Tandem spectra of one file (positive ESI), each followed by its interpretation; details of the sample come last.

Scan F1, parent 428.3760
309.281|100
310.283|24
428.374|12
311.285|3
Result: Tentatively CCCCCCCCC=CCCCCCCCC(=O)OCC[N+](C)(CCO)CCO or a related isomer (C25H50NO4, [M]+). Observed at 498 s.
Possible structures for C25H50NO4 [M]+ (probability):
- CCCCCCCCC=CCCCCCCCC(=O)OCC[N+](C)(CCO)CCO (59%)
- something else (41%)
Peak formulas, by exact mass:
- 309.281 C20H37O2+
- 428.374 precursor

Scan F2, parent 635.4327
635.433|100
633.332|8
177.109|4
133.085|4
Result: Best ion formula, uncertain: C31H64NaO11+. Another ion of the same compound would help confirm this. Observed at 493 s.

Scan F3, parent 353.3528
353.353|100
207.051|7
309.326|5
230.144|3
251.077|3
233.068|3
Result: Best ion formula, uncertain: C22H45N2O+. A better scan would help confirm this. Observed at 518 s.

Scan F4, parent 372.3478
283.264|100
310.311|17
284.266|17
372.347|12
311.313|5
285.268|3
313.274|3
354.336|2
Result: C22H46NO3+; most likely C22H45NO3 as [M+H]+. No structure assigned. Observed at 497 s.
Possible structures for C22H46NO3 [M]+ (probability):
- 2-hexadecanoyloxyethyl-(2-hydroxyethyl)-dimethylazanium, CCCCCCCCCCCCCCCC(=O)OCC[N+](C)(C)CCO (11%)
- something else (89%)
Peak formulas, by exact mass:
- 283.264 C18H35O2+
- 310.311 C20H40NO+
- 372.347 precursor

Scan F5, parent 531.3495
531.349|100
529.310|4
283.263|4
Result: Best ion formula, uncertain: C26H52NaO9+. A better scan would help confirm this. Observed at 500 s.

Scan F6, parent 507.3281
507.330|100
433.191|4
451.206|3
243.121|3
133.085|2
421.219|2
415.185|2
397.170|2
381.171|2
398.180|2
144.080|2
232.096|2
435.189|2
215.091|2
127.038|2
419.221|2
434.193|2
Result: Composition C29H47O7+; not identified further. A better scan would help confirm this. Observed at 508 s.

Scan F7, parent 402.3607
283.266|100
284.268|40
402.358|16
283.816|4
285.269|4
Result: Best ion formula, uncertain: C23H48NO4+. Observed at 486 s.
Possible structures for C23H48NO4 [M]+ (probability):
- 2-hexadecanoyloxyethyl-bis(2-hydroxyethyl)-methylazanium, CCCCCCCCCCCCCCCC(=O)OCC[N+](C)(CCO)CCO (47%)
- something else (53%)
Peak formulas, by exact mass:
- 283.266 C18H35O2+
- 402.358 precursor

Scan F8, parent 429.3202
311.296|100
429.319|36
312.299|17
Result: Tentatively Laureth-5, CCCCCCCCCCCCOCCOCCOCCOCCOCCO or a related isomer (C22H46O6, [M+Na]+). Likely class: Organooxygen compounds. Another ion of the same compound would help confirm this. Observed at 529 s.
Peak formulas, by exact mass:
- 311.296 C20H39O2+
- 429.319 precursor

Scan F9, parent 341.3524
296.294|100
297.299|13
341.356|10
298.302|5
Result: Likely N-[3-(dimethylamino)propyl]hexadecanamide, CCCCCCCCCCCCCCCC(=O)NCCCN(C)C or a close isomer (C21H44N2O, [M+H]+). Observed at 476 s.
Possible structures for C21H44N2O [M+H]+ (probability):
- N-[3-(dimethylamino)propyl]hexadecanamide, CCCCCCCCCCCCCCCC(=O)NCCCN(C)C (74%)
- something else (26%)
Peak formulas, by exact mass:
- 296.294 C19H38NO+
- 341.356 precursor

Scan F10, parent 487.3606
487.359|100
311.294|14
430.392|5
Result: C25H52NaO7+; most likely C25H52O7 as [M+Na]+. No structure assigned. Another ion of the same compound would help confirm this. Observed at 531 s.
Peak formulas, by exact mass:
- 311.294 C20H39O2+
- 487.359 precursor

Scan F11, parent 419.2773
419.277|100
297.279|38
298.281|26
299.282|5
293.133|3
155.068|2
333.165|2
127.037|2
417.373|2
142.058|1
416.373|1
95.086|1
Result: Best ion formula, uncertain: C23H40NaO5+. Another ion of the same compound would help confirm this. Observed at 514 s.
Peak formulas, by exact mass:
- 127.037 C4H8NaO3+
- 155.068 C6H12NaO3+
- 293.133 C14H22NaO5+
- 297.279 C19H37O2+
- 333.165 C17H26NaO5+
- 419.277 precursor

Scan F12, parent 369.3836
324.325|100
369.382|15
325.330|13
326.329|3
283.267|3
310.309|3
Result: Likely Stearamidopropyl dimethylamine, CCCCCCCCCCCCCCCCCC(=O)NCCCN(C)C or a close isomer (C23H48N2O, [M+H]+). Likely class: Fatty Acyls. Observed at 519 s.
Possible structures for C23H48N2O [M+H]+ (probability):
- Stearamidopropyl dimethylamine, CCCCCCCCCCCCCCCCCC(=O)NCCCN(C)C (80%)
- something else (20%)
Peak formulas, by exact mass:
- 324.325 C21H42NO+
- 369.382 precursor

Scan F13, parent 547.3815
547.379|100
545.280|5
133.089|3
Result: Best ion formula, uncertain: C29H55O9+. Another ion of the same compound would help confirm this. Observed at 496 s.

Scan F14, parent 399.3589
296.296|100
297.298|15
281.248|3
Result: Likely pendecamaine, CCCCCCCCCCCCCCCC(=O)NCCC[N+](C)(C)CC(=O)[O-] or a close isomer (C23H46N2O3, [M+H]+). Likely class: Carboxylic acids and derivatives. Observed at 469 s.
Possible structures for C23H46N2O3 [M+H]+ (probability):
- pendecamaine, CCCCCCCCCCCCCCCC(=O)NCCC[N+](C)(C)CC(=O)[O-] (80%)
- something else (20%)
Peak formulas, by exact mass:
- 296.296 C19H38NO+

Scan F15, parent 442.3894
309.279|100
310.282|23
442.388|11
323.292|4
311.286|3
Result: Best ion formula, uncertain: C26H52NO4+. A better scan would help confirm this. Observed at 527 s.
Peak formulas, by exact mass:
- 309.279 C20H37O2+
- 323.292 C21H39O2+
- 442.388 precursor

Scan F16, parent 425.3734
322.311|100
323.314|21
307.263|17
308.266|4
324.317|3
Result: Tentatively CCCCCCCCC=CCCCCCCCC(=O)NCCC[N+](C)(C)CC(=O)[O-] or a related isomer (C25H48N2O3, [M+H]+). Observed at 480 s.
Possible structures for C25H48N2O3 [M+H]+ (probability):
- CCCCCCCCC=CCCCCCCCC(=O)NCCC[N+](C)(C)CC(=O)[O-] (68%)
- something else (32%)
Peak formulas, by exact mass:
- 307.263 C20H35O2+
- 322.311 C21H40NO+

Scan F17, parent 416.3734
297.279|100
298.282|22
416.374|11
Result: Best ion formula, uncertain: C24H50NO4+. Observed at 508 s.
Possible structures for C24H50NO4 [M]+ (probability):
- CCCCCCCCCCCCCCCCC(=O)OCC[N+](C)(CCO)CCO (in silico) (11%)
- something else (89%)
Peak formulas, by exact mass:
- 297.279 C19H37O2+
- 416.374 precursor

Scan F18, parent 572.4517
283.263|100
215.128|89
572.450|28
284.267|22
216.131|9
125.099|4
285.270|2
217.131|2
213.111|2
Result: Best ion formula, uncertain: C32H62NO7+. Observed at 525 s.
Possible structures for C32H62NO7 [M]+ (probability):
- CCCCCCCCCCCCCCCC(=O)OCC[N+](C)(CCO)CCOC(=O)CCCCCCCC(=O)O (in silico) (14%)
- something else (86%)
Peak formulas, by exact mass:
- 215.128 C11H19O4+
- 283.263 C18H35O2+
- 572.450 precursor

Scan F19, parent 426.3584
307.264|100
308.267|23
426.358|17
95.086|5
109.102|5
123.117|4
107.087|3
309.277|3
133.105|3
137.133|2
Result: Low-mass fragments fit 109.102 C8H13+, 95.086 C7H11+. Observed at 475 s.

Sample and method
Species named by the depositors: Homo sapiens
Mass spectrometer: maXis
This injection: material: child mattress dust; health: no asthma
Study: Mattress Dust
Tags: asthma
